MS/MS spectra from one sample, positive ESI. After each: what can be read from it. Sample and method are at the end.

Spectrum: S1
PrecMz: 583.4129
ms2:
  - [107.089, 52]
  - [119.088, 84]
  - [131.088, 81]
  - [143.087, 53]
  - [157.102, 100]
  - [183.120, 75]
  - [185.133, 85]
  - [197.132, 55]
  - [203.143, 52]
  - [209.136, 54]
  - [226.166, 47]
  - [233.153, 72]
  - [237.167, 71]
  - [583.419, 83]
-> Tentative composition C40H55O3+. Some main peaks are unassigned, so the spectrum may be mixed. RT 150 s. Collision energy 20.

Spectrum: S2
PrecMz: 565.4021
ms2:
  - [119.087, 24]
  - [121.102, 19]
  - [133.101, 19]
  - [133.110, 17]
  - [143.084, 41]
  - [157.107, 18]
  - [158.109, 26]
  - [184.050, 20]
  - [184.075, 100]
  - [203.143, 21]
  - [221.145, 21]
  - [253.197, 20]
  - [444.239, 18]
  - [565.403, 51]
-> Unassigned. RT 150 s. Collision energy 20.

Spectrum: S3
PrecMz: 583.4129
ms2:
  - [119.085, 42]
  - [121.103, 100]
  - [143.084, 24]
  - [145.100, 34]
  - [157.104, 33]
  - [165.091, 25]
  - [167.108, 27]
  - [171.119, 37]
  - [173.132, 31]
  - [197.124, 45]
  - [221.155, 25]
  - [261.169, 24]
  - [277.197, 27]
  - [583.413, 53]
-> Tentative composition C40H55O3+. Some main peaks are unassigned, so the spectrum may be mixed. RT 150 s. Collision energy 20.

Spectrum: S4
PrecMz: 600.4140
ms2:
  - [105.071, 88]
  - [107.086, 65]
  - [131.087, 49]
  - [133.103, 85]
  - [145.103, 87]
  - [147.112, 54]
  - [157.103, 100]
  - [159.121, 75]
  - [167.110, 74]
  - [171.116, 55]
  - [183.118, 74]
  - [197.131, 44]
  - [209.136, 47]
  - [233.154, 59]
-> Unassigned. RT 151 s. Collision energy 20.

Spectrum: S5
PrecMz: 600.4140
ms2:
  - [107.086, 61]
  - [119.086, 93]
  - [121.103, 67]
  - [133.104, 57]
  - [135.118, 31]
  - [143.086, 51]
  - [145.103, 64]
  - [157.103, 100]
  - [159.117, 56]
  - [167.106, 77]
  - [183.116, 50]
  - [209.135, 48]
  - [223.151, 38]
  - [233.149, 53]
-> Low-mass fragments fit 135.118 C10H15+, 107.086 C8H11+. RT 151 s. Collision energy 20.

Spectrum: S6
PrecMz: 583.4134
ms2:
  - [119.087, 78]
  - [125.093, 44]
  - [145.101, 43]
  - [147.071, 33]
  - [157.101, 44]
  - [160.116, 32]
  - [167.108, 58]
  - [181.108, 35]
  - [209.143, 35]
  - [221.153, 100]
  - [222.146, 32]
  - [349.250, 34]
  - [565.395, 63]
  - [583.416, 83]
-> The ion is C40H55O3+. Another ion of the same compound would help confirm this. RT 151 s. Collision energy 20.

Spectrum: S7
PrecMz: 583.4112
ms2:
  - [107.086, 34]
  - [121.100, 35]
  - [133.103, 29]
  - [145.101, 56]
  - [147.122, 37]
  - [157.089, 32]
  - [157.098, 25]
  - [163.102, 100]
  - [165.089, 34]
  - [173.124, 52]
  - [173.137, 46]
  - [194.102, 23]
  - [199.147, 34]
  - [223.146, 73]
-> The ion is C40H55O3+. Another ion of the same compound would help confirm this. Some main peaks are unassigned, so the spectrum may be mixed. RT 154 s. Collision energy 20.

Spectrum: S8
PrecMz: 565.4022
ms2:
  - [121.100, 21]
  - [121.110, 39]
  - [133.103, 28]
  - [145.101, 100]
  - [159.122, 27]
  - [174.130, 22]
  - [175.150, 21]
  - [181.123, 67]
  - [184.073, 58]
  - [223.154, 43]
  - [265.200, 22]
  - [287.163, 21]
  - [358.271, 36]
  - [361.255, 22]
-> No confident match or formula. RT 154 s. Collision energy 20.

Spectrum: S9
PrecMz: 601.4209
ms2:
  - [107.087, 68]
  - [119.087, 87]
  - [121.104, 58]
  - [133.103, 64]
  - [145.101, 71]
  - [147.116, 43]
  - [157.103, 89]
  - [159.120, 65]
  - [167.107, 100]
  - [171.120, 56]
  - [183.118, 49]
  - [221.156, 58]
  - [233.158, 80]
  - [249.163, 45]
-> The ion is C40H57O4+. Some main peaks are unassigned, so the spectrum may be mixed. RT 154 s. Collision energy 20.

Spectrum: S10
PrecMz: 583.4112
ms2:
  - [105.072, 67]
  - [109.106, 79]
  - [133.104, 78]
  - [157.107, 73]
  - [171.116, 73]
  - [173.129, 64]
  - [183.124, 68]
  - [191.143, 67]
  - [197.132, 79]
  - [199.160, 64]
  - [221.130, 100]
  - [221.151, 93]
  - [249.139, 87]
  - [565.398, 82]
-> The ion is C40H55O3+. Another ion of the same compound would help confirm this. Some main peaks are unassigned, so the spectrum may be mixed. RT 154 s. Collision energy 20.

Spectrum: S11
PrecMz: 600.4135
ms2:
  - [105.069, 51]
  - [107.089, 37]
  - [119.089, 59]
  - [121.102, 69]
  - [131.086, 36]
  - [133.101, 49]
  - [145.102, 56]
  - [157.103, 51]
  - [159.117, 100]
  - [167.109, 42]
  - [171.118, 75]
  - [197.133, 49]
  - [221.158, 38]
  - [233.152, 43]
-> Low-mass fragments fit 145.102 C11H13+. RT 155 s. Collision energy 20.

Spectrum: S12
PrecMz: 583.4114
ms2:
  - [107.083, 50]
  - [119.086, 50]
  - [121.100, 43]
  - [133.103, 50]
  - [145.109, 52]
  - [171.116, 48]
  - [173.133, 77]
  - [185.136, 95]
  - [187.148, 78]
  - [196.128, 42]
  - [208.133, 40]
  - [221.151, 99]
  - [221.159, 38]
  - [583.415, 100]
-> The ion is C40H55O3+. Another ion of the same compound would help confirm this. RT 155 s. Collision energy 20.

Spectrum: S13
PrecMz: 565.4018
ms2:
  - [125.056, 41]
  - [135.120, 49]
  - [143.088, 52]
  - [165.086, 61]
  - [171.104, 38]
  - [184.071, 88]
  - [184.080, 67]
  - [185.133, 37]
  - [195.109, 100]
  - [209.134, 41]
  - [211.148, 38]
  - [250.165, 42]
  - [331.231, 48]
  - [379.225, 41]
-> No annotation. RT 155 s. Collision energy 20.

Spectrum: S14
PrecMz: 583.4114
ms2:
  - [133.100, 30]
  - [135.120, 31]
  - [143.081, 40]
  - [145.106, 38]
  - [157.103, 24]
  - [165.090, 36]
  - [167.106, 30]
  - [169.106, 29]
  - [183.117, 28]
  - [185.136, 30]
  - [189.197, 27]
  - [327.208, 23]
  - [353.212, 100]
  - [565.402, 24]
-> The ion is C40H55O3+. Another ion of the same compound would help confirm this. Some main peaks are unassigned, so the spectrum may be mixed. RT 155 s. Collision energy 20.

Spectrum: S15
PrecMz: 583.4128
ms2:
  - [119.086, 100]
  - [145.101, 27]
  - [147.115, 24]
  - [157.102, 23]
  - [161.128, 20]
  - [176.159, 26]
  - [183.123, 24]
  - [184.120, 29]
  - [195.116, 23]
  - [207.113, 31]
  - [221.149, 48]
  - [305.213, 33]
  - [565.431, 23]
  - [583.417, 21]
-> The ion is C40H55O3+. Another ion of the same compound would help confirm this. Some main peaks are unassigned, so the spectrum may be mixed. RT 156 s. Collision energy 20.

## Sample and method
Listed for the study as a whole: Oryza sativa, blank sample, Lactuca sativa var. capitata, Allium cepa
Mass spectrometer: Waters Xevo G2 Q-Tof
Sample metadata: organism: Lactuca sativa var. capitata; growth med: soil (promix and vermiculite); tissue: leaf, stem
Project: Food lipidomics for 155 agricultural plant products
